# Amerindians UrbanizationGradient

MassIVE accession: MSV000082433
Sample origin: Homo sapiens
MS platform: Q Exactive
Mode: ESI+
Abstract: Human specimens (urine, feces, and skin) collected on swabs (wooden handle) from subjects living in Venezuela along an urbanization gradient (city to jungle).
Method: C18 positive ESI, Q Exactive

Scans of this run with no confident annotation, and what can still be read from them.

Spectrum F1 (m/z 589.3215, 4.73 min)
83.086 43 C6H11+
97.101 42 C7H13+
111.081 18 C7H11O+
125.096 63 C8H13O+
175.097 24 C8H15O4+
189.112 55 C9H17O4+
213.112 44 C11H17O4+
227.128 100 C12H19O4+
383.206 32 C20H31O7+
401.217 39 C20H33O8+
Call: Best ion formula, uncertain: C29H49O12+.

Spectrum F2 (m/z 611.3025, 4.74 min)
83.086 9 C6H11+
97.101 9 C7H13+
125.096 25 C8H13O+
189.112 8 C9H17O4+
197.078 11 C8H14NaO4+
211.094 20 C9H16NaO4+
213.112 9 C11H17O4+
227.128 9 C12H19O4+
423.199 20
611.302 100 C29H48NaO12+ (precursor)
Call: Best ion formula, uncertain: C29H48NaO12+.

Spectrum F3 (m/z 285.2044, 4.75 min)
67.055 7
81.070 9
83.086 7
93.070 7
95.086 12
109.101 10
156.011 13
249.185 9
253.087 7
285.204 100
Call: Precursor loses 2 H2O to 249.185. Fragments with one fitting formula: 109.101 C8H13+, 95.086 C7H11+, 93.070 C7H9+, 83.086 C6H11+, 81.070 C6H9+, 67.055 C5H7+. No confident formula. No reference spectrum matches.

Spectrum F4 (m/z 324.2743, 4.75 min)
57.070 25 C4H9+
69.070 5 C5H9+
71.086 43 C5H11+
89.060 100 C4H9O2+
107.070 7 C4H11O3+
133.086 37 C6H13O3+
177.112 8 C8H17O4+
195.123 26 C8H19O5+
201.185 6
307.247 40 C16H35O5+ (NH3 lost)
Call: Tentatively CCCCCCCCOCCOCCOCCOCCO (C16H34O5, [M+NH4]+). Likely class: Organooxygen compounds. (p = 0.64).
Candidates for C16H34O5 [M+NH4]+, with the chance of each: CCCCCCCCOCCOCCOCCOCCO (64%); other (36%)

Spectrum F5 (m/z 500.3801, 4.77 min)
57.070 20 C4H9+
71.086 37 C5H11+
73.065 7 C4H9O+
89.060 100 C4H9O2+
117.091 7 C6H13O2+
133.086 46 C6H13O3+
177.112 15 C8H17O4+
183.102 7 C10H15O3+
201.185 9 C12H25O2+
483.353 6 C24H51O9+ (NH3 lost)
Call: Tentatively CCCCCCCCOCCOCCOCCOCCOCCOCCOCCOCCO (C24H50O9, [M+NH4]+). Likely class: Organooxygen compounds. (p = 0.65).
Candidates for C24H50O9 [M+NH4]+, with the chance of each: CCCCCCCCOCCOCCOCCOCCOCCOCCOCCOCCO (65%); other (35%)

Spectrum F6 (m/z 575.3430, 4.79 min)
83.086 16 C6H11+
97.101 65 C7H13+
107.086 20 C8H11+
125.096 100 C8H13O+
189.112 87 C9H17O4+
227.128 76 C12H19O4+
245.138 23 C12H21O5+
369.227 36 C20H33O6+
387.238 43 C20H35O7+
415.233 20 C21H35O8+
Call: Best ion formula, uncertain: C29H51O11+.

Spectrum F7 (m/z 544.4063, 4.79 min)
57.070 27 C4H9+
69.070 5 C5H9+
71.086 37 C5H11+
73.065 7 C4H9O+
89.060 100 C4H9O2+
117.091 8 C6H13O2+
133.086 47 C6H13O3+
177.112 16 C8H17O4+
201.185 9 C12H25O2+
447.347 5
Call: Tentatively CCCCCCCCOCCOCCOCCOCCOCCOCCOCCOCCOCCO (C26H54O10, [M+NH4]+). Likely class: Organooxygen compounds. (p = 0.57).
Candidates for C26H54O10 [M+NH4]+, with the chance of each: CCCCCCCCOCCOCCOCCOCCOCCOCCOCCOCCOCCO (57%); CCCCC(CC)COCCOCCOCCOCCOCCOCCOCCOCCOCCO (7%); other (36%)

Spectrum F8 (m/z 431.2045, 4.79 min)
69.034 9 C4H5O+
107.086 11 C8H11+
111.044 4
119.086 100 C9H11+
129.055 8 C6H9O3+
133.065 94 C9H9O+
135.080 35 C9H11O+
147.065 5 C6H11O4+
151.076 5 C9H11O2+
279.122 4 C15H19O5+
Call: Best ion formula, uncertain: C24H31O7+. (p = 0.58)

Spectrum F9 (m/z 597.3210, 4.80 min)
81.070 7 C6H9+
97.101 9 C7H13+
109.065 6 C7H9O+
125.096 17 C8H13O+
189.113 7 C9H17O4+
211.095 17 C9H16NaO4+
227.128 21 C12H19O4+
409.220 24
437.213 21 C21H34NaO8+
597.324 100 C29H50NaO11+ (precursor)
Call: Best ion formula, uncertain: C29H50NaO11+.

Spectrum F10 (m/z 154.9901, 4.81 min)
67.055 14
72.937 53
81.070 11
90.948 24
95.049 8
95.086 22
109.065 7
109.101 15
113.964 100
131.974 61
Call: Reads as iron adduct ion (FeC4H7N2O+). (p = 0.96)

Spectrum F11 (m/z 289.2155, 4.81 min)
85.065 8 C5H9O+
107.086 11 C8H11+
135.080 21 C9H11O+
169.052 21
178.057 9
215.143 21 C15H19O+ (C4H10O lost)
227.083 7
236.088 13
271.205 10 C19H27O+ (H2O lost)
289.216 100 C19H29O2+ (precursor)
Call: Best ion formula, uncertain: C19H29O2+. (p = 0.80)

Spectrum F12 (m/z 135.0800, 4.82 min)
71.029 4
79.054 4 C6H7+ (C3H4O lost)
91.054 10 C7H7+ (C2H4O lost)
105.070 10 C8H9+ (CH2O lost)
107.086 100 C8H11+ (CO lost)
108.089 4
109.065 8 C7H9O+ (C2H2 lost)
135.081 12 C9H11O+ (precursor)
Call: Ion C9H11O+, likely [M+H]+ of C9H10O; structure open. Likely class: Benzene and substituted derivatives. (p = 0.88).
Candidates for C9H10O [M+H]+, with the chance of each: 3,4-Dimethylbenzaldehyde, Cc1ccc(C=O)cc1C (15%); 2,4-Dimethylbenzaldehyde, Cc1ccc(C=O)c(C)c1 (7%); 3,5-Dimethylbenzaldehyde, Cc1cc(C)cc(C=O)c1 (4%); other (74%)

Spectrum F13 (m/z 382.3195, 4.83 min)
57.070 15 C4H9+
59.050 100 C3H7O+
71.086 11 C5H11+
87.044 22 C4H7O2+
89.060 11 C4H9O2+
103.039 20 C4H7O3+
103.075 13 C5H11O2+
115.112 12 C7H15O+
159.077 14
173.154 18 C10H21O2+
Call: Ion C19H44NO6+, likely [M+NH4]+ of C19H40O6; structure open. Likely class: Organooxygen compounds. (p = 0.90).
Candidates for C19H40O6 [M+NH4]+, with the chance of each: 5,8,11,14-tetramethyl-4,7,10,13,16-pentaoxaicosan-2-ol, CCCCOCC(C)OCC(C)OCC(C)OCC(C)OCC(C)O (20%); CCCCOC(C)COC(C)COC(C)COC(C)COC(C)CO (10%); CC(C)COC(C)COC(C)COC(C)COC(C)COC(C)CO (6%); other (64%)

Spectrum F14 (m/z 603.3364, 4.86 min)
83.086 13 C6H11+
97.101 44 C7H13+
107.086 13 C8H11+
125.096 67 C8H13O+
153.091 21 C9H13O2+
171.102 14 C9H15O3+
189.112 62 C9H17O4+
227.128 100 C12H19O4+
397.222 39 C21H33O7+
415.233 42 C21H35O8+
Call: Best ion formula, uncertain: C30H51O12+.

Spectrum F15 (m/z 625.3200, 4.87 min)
97.101 6 C7H13+
107.086 10 C8H11+
119.085 11 C9H11+
125.096 21 C8H13O+
159.076 27
211.094 46 C9H16NaO4+
227.127 26
351.156 10
437.213 32 C21H34NaO8+
625.319 100 C30H50NaO12+ (precursor)
Call: Best ion formula, uncertain: C30H50NaO12+.

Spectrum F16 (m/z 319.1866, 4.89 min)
55.055 32 C4H7+
56.050 40
83.049 40 C5H7O+
84.045 90
86.060 31
107.086 27 C8H11+
122.109 38
123.117 100 C9H15+
125.096 57 C8H13O+
170.118 27
Call: Ion C17H28NaO4+, likely [M+Na]+ of C17H28O4; structure open. A better scan would help confirm this. (p = 0.74)

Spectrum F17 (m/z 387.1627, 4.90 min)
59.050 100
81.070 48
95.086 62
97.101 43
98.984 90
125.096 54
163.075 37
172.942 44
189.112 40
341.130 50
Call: Fragments with one fitting formula: 97.101 C7H13+, 95.086 C7H11+, 81.070 C6H9+, 59.050 C3H7O+. Candidate ion formulas, none certain: C16H28NaO9+ 0.13. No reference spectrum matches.

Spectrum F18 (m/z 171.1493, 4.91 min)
55.055 35 C4H7+
69.070 11 C5H9+
72.045 56 C3H6NO+ (C6H13N lost)
83.086 33 C6H11+ (C3H8N2O lost)
88.953 31
89.071 80 C3H9N2O+ (C6H10 lost)
97.101 22 C7H13+ (C2H6N2O lost)
107.086 15 C8H11+ (CH8N2O lost)
125.096 11 C8H13O+ (CH6N2 lost)
171.149 100 C9H19N2O+ (precursor)
Call: Tentatively 3-Cyclohexyl-1,1-dimethylurea, CN(C)C(=O)NC1CCCCC1 (C9H18N2O, [M+H]+). (p = 0.53).
Candidates for C9H18N2O [M+H]+, with the chance of each: 3-Cyclohexyl-1,1-dimethylurea, CN(C)C(=O)NC1CCCCC1 (53%); other (47%)

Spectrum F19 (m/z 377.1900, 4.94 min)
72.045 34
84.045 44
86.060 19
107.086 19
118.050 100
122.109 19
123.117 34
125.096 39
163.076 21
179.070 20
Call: Fragments with one fitting formula: 123.117 C9H15+, 118.050 C4H8NO3+, 107.086 C8H11+, 86.060 C4H8NO+, 84.045 C4H6NO+, 72.045 C3H6NO+. Commonly read as 84.045 (glutamate or glutamine fragment), though other structures fit. Candidate ion formulas, none certain: C16H29N2O8+ 0.10. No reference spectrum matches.

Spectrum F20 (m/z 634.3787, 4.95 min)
97.101 42 C7H13+
125.096 65 C8H13O+
139.112 28 C9H15O+
189.112 52 C9H17O4+
203.128 28 C10H19O4+
227.128 100 C12H19O4+
241.143 55 C13H21O4+
411.238 44 C22H35O7+
415.234 26 C21H35O8+
429.248 49 C22H37O8+
Call: Best ion formula, uncertain: C31H56NO12+.

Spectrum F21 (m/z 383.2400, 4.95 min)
59.050 14 C3H7O+
81.070 9 C6H9+
87.044 17 C4H7O2+
95.086 11 C7H11+
103.075 12 C5H11O2+
109.101 10 C8H13+
165.091 11 C10H13O2+
193.122 35 C12H17O2+
291.195 16 C18H27O3+ (C3H8O3 lost)
383.240 100 C21H35O6+ (precursor)
Call: Best ion formula, uncertain: C21H35O6+. A better scan would help confirm this. (p = 0.73)

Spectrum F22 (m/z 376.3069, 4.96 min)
72.045 33 C3H6NO+
81.070 21 C6H9+
95.086 26 C7H11+
105.034 20 C7H5O+
118.050 100 C4H8NO3+
123.117 21 C9H15+
163.075 55 C10H11O2+
179.071 51
335.162 23
376.310 39 C20H42NO5+ (precursor)
Call: Ion C20H42NO5+, likely [M+H]+ of C20H41NO5; structure open. (p = 0.77)

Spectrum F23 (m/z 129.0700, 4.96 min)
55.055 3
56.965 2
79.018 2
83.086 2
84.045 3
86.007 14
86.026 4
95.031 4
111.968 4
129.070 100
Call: Best ion formula, uncertain: C10H9+.

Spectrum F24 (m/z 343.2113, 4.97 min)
57.070 100 C4H9+
67.055 46 C5H7+
81.070 45 C6H9+
83.086 47 C6H11+
95.086 78 C7H11+
97.101 68 C7H13+
107.086 51 C8H11+
109.101 86 C8H13+
125.096 71 C8H13O+
127.112 54 C8H15O+
Call: Best ion formula, uncertain: C18H31O6+. (p = 0.81)

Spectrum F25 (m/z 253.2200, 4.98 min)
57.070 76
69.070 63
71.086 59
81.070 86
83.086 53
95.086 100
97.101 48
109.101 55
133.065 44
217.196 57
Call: No confident formula. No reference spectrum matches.

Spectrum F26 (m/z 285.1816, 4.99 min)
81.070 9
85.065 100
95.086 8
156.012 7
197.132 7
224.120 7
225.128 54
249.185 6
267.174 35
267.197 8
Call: Fragments with one fitting formula: 95.086 C7H11+, 81.070 C6H9+. No confident formula. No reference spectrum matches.

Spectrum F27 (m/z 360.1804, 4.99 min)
60.045 36 C2H6NO+
81.070 9 C6H9+
88.040 10 C3H6NO2+
95.086 10 C7H11+
105.034 14 C7H5O+
106.050 92 C3H8NO3+
109.101 10 C8H13+
149.060 100 C9H9O2+
150.063 13
227.128 6 C12H19O4+
Call: Best ion formula, uncertain: C20H26NO5+. A better scan would help confirm this. (p = 0.78)

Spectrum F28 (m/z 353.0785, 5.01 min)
57.070 46 C4H9+
67.055 52 C5H7+
71.086 45 C5H11+
81.070 100 C6H9+
95.086 83 C7H11+
107.086 66 C8H11+
109.101 60 C8H13+
121.101 63
135.117 51 C10H15+
261.221 44
Call: Tentatively Diethylene glycol dibenzoate, O=C(OCCOCCOC(=O)c1ccccc1)c1ccccc1 (C18H18O5, [M+K]+). Another ion of the same compound would help confirm this. (p = 0.51)

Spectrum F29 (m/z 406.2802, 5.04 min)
57.070 34 C4H9+
97.101 33 C7H13+
109.101 12 C8H13+
125.096 48 C8H13O+
127.112 27 C8H15O+
189.112 45 C9H17O4+
201.149 56 C11H21O3+
227.128 68
245.138 27 C12H21O5+
371.243 100 C20H35O6+ (H2O + NH3 lost)
Call: Best ion formula, uncertain: C20H40NO7+.

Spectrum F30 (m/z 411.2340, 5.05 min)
71.086 2
81.070 2
89.060 3
95.086 2
199.169 100 C12H23O2+
200.173 23
411.235 25 C20H36NaO7+ (precursor)
Call: Best ion formula, uncertain: C20H36NaO7+.
